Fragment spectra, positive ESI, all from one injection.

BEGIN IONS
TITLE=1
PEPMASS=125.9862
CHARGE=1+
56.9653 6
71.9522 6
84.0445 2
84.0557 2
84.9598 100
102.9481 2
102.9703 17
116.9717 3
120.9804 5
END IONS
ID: Probably not a sample metabolite as such: calcium adduct ion, CaC3H4NO2+. Confidence 0.65. tR 393 s.

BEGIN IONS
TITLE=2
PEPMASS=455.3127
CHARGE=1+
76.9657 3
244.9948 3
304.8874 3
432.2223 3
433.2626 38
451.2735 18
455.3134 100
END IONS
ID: Composition C27H44NaO4+; not identified further. This ion alone may not settle the call. tR 405 s.

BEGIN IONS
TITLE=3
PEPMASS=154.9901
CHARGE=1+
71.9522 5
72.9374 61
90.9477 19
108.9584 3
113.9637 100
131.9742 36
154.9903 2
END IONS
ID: Likely inorganic or metal-containing ion. Confidence 0.80. tR 404 s.

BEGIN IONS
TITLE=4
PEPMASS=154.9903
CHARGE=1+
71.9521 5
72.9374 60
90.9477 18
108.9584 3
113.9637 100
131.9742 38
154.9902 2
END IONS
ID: Likely inorganic or metal-containing ion. Confidence 0.80. tR 392 s.

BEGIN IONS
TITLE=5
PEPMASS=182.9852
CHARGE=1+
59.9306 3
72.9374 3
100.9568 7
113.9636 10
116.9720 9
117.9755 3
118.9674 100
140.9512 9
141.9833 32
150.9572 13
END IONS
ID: Likely inorganic or metal-containing ion. Confidence 0.80. tR 399 s.

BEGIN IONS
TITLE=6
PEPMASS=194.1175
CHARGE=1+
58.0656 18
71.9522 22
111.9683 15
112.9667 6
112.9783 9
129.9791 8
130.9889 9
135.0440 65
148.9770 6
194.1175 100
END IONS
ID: Likely formula C11H16NO2 ([M]+, ion C11H16NO2+). Confidence 0.81. tR 399 s.
Possible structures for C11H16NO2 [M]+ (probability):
(4-carboxyphenyl)methyl-trimethylazanium, C[N+](C)(C)Cc1ccc(C(=O)O)cc1: 48%
(3-carboxyphenyl)methyl-trimethylazanium, C[N+](C)(C)Cc1cccc(C(=O)O)c1: 3%
something else: 49%
Peak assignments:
m/z 58.0656 C3H8N+
m/z 135.0440 C8H7O2+ loss of C3H9N
m/z 194.1175 precursor

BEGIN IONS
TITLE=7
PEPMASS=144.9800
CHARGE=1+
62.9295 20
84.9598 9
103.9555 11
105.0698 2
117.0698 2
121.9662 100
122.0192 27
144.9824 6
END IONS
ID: Likely inorganic or metal-containing ion. Confidence 0.80. tR 390 s.

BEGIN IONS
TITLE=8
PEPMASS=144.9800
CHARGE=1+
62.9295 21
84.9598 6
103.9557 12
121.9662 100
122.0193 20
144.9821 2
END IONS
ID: Likely inorganic or metal-containing ion. Confidence 0.80. tR 400 s.

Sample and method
Source: Rattus
Mass spectrometer: Q Exactive
Preparation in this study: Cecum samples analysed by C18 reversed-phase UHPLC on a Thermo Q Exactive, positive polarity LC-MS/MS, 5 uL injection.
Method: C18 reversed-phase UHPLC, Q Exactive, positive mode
Material: cecum
Title: SEED - Rat Cecum
